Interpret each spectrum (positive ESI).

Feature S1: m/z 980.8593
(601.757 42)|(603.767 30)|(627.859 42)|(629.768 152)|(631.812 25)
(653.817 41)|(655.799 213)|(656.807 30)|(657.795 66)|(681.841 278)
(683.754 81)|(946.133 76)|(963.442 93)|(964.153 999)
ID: Best ion formula, uncertain: C63H114NO6+. Some main peaks are unassigned, so the spectrum may be mixed. Elutes at 71.8 min.

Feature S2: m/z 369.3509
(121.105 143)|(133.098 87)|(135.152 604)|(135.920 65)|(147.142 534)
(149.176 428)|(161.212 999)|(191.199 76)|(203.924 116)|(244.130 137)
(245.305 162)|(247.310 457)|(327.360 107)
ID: The ion is C27H45+. This scan alone may not settle the call. Some main peaks are unassigned, so the spectrum may be mixed. Elutes at 71.8 min.

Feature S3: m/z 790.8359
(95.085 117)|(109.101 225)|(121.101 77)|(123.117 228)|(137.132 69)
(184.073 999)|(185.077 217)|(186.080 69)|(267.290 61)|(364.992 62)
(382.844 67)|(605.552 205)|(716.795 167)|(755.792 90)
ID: Fragments with one fitting formula: 137.132 C10H17+, 123.117 C9H15+, 121.101 C9H13+, 109.101 C8H13+, 95.085 C7H11+. Elutes at 71.8 min.

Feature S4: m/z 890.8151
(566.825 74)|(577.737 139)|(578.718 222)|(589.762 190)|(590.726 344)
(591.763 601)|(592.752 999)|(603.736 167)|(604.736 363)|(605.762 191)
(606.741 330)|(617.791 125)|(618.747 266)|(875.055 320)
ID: Best ion formula, uncertain: C56H108NO6+. Elutes at 71.9 min.

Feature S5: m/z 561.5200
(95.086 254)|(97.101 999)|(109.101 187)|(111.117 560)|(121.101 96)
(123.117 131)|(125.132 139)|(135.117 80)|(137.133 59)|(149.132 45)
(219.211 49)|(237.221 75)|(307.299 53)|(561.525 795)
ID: Formula candidates: C37H69O3+ (score 0.54, explains 100%). Assuming C37H69O3+: fragments: 307.299 C21H39O+, 237.221 C16H29O+, 219.211 C16H27+, 149.132 C11H17+, 137.133 C10H17+, 135.117 C10H15+, 125.132 C9H17+, 123.117 C9H15+, 121.101 C9H13+, 111.117 C8H15+, 109.101 C8H13+, 97.101 C7H13+, 95.086 C7H11+. Elutes at 71.9 min.

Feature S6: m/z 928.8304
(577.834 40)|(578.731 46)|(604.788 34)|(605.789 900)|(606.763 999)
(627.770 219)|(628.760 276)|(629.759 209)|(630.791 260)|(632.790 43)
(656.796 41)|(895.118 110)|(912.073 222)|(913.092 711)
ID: Best ion formula, uncertain: C59H110NO6+. Elutes at 72.0 min.

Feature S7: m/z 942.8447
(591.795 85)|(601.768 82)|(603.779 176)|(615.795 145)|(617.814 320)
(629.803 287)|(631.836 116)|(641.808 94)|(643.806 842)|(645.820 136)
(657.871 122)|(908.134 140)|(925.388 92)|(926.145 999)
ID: Best ion formula, uncertain: C60H112NO6+. Elutes at 72.0 min.

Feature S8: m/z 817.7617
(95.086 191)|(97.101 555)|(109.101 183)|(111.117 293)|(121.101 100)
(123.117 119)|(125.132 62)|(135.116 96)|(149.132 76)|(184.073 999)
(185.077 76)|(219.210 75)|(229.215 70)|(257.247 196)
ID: Fragments with one fitting formula: 135.116 C10H15+, 125.132 C9H17+, 123.117 C9H15+, 121.101 C9H13+, 111.117 C8H15+, 109.101 C8H13+, 97.101 C7H13+, 95.086 C7H11+. Elutes at 72.0 min.

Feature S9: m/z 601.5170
(93.070 266) C7H9+|(95.086 675) C7H11+|(97.101 192) C7H13+|(107.085 195) C8H11+|(109.101 407) C8H13+
(121.101 310) C9H13+|(123.117 194) C9H15+|(135.117 215) C10H15+|(137.132 99) C10H17+|(149.132 135) C11H17+
(177.163 88) C13H21+|(265.252 113) C18H33O+|(339.289 141) C21H39O3+|(601.518 999) C39H69O4+ (precursor)
ID: Ion C39H69O4+, likely [M+H-H2O]+ of C39H70O5; structure open. Elutes at 72.0 min.

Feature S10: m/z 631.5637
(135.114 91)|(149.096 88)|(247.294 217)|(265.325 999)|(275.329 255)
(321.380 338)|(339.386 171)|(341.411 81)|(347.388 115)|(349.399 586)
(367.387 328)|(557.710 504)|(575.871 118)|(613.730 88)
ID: Best ion formula, uncertain: C41H75O4+. Elutes at 72.1 min.

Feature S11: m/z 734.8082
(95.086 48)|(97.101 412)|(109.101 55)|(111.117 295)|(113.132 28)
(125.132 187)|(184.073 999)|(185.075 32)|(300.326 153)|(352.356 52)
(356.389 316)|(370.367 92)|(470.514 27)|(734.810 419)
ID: Fragments with one fitting formula: 125.132 C9H17+, 111.117 C8H15+, 109.101 C8H13+, 97.101 C7H13+. Elutes at 72.3 min.

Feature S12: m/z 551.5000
(95.086 965) C7H11+|(97.101 283) C7H13+|(109.101 623) C8H13+|(111.117 120) C8H15+|(123.117 318) C9H15+
(125.132 57) C9H17+|(137.132 138) C10H17+|(151.148 50) C11H19+|(165.164 39) C12H21+|(221.226 78) C16H29+
(239.237 363) C16H31O+|(296.328 32)|(300.325 33)|(551.503 999) C35H67O4+ (precursor)
ID: The ion is C35H67O4+. Elutes at 72.3 min.

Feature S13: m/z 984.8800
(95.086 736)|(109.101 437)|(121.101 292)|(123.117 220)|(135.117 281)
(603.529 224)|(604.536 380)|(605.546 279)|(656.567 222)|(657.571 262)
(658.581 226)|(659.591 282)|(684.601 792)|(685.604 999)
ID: Best ion formula, uncertain: C63H116NO6+. What was isolated is the M+2 isotope of that ion. Elutes at 72.4 min.

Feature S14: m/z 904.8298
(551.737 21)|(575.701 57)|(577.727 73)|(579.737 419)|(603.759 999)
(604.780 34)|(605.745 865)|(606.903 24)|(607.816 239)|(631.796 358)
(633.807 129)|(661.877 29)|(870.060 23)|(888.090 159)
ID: Best ion formula, uncertain: C57H110NO6+. This scan alone may not settle the call. Elutes at 72.4 min.

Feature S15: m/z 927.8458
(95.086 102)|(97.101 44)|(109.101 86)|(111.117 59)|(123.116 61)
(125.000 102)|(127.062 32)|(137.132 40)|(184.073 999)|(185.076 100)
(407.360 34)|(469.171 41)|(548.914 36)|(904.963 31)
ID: Fragments with one fitting formula: 123.116 C9H15+, 111.117 C8H15+, 109.101 C8H13+, 95.086 C7H11+. Elutes at 72.4 min.

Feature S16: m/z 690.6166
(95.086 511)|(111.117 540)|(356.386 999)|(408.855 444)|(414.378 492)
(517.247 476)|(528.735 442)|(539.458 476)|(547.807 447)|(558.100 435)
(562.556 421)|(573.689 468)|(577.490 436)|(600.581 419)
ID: Best ion formula, uncertain: C47H80NO2+. Elutes at 72.4 min.

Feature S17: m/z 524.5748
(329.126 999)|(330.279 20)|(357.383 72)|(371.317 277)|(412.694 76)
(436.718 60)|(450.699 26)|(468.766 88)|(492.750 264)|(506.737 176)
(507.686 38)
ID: The ion is C35H74NO+. This scan alone may not settle the call. Elutes at 72.5 min.

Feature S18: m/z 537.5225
(95.086 429) C7H11+|(97.101 246) C7H13+|(99.117 135) C7H15+|(109.101 206) C8H13+|(111.117 84) C8H15+
(113.133 92) C8H17+|(123.116 136) C9H15+|(221.224 77)|(239.237 246) C16H31O+|(257.247 105) C16H33O2+
(282.316 162)|(297.279 229) C19H37O2+|(523.300 68)|(537.524 999) C35H69O3+ (precursor)
ID: Best ion formula, uncertain: C35H69O3+. Elutes at 72.6 min.

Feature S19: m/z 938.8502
(95.086 362) C7H11+|(109.101 223) C8H13+|(121.101 148) C9H13+|(123.117 169) C9H15+|(136.039 125)
(156.134 129)|(205.192 186)|(310.162 128) C16H24NO5+|(405.134 123)|(406.794 120)
(441.286 142)|(600.499 164) C38H66NO4+|(655.564 999) C43H75O4+|(824.357 165)
ID: Ion C61H112NO5+, likely [M+NH4]+ of C61H108O5; structure open. Elutes at 72.6 min.

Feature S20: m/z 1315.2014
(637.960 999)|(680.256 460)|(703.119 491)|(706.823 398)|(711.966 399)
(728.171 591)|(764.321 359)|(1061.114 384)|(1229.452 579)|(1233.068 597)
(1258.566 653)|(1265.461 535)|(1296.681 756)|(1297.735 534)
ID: Best ion formula, uncertain: C90H156NO4+. This ion alone may not settle the call. Some main peaks are unassigned, so the spectrum may be mixed. Elutes at 72.6 min.

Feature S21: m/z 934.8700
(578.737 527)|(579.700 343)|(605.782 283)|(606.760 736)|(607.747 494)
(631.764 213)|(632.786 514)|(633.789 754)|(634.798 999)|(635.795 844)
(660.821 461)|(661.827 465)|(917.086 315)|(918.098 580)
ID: Best ion formula, uncertain: C59H114NO6+. What was isolated is the M+2 isotope of that ion. Elutes at 72.7 min.

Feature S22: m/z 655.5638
(91.054 303) C7H7+|(93.070 924) C7H9+|(95.086 999) C7H11+|(97.101 369) C7H13+|(105.070 189) C8H9+
(107.086 596) C8H11+|(109.101 540) C8H13+|(111.117 126) C8H15+|(119.085 123) C9H11+|(121.101 734) C9H13+
(123.117 185) C9H15+|(133.101 125) C10H13+|(135.117 519) C10H15+|(149.132 222) C11H17+
ID: Ion C43H75O4+, likely [M+H-H2O]+ of C43H76O5; structure open. Elutes at 72.7 min.

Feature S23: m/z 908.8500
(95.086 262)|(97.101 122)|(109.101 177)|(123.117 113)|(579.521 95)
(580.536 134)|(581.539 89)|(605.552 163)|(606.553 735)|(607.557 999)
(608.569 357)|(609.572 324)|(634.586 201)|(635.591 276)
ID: Best ion formula, uncertain: C57H112NO6+. What was isolated is the M+2 isotope of that ion. Elutes at 72.7 min.

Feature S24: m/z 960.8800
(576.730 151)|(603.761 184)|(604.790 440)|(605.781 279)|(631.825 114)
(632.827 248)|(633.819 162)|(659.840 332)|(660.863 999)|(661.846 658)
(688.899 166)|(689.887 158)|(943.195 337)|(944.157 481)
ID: Best ion formula, uncertain: C61H116NO6+. What was isolated is the M+2 isotope of that ion. Elutes at 72.7 min.

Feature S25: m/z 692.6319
(90.896 28)|(137.114 32)|(177.913 32)|(184.074 52)|(338.377 165) C23H48N+
(352.393 221) C24H50N+|(356.388 999) C23H50NO+|(369.352 57) C27H45+|(425.664 34)|(489.844 31)
(589.351 34)|(605.513 34)|(674.755 97)|(677.891 33)
ID: Best ion formula, uncertain: C47H82NO2+. This scan alone may not settle the call. Elutes at 72.8 min.

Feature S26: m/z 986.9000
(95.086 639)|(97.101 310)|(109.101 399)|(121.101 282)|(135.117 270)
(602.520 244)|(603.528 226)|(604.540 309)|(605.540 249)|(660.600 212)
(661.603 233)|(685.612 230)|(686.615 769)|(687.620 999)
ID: Best ion formula, uncertain: C63H118NO6+. What was isolated is the M+2 isotope of that ion. Elutes at 72.8 min.

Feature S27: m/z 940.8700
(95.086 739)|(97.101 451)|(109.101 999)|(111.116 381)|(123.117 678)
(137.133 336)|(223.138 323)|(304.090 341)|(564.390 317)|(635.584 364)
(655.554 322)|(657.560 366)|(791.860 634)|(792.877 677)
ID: Best ion formula, uncertain: C61H114NO5+. Elutes at 72.8 min.

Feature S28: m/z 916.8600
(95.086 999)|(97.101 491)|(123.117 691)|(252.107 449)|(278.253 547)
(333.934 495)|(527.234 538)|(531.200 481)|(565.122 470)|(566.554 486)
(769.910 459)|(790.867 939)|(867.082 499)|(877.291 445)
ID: Best ion formula, uncertain: C59H112NO5+. What was isolated is the M+2 isotope of that ion. Elutes at 72.9 min.

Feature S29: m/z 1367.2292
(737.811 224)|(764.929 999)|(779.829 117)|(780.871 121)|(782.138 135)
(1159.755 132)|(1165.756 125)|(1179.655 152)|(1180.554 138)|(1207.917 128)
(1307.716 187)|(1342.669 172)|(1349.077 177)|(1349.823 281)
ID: Best ion formula, uncertain: C94H160NO4+. This ion alone may not settle the call. Some main peaks are unassigned, so the spectrum may be mixed. Elutes at 72.9 min.

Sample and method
Organism or sample type: Homo sapiens
Acquired on: LTQ Orbitrap Velos
Treatment: mock infection
Method: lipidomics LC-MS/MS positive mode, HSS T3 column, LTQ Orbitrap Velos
Material: primary human airway epithelial cells
Time: 48 h
Title: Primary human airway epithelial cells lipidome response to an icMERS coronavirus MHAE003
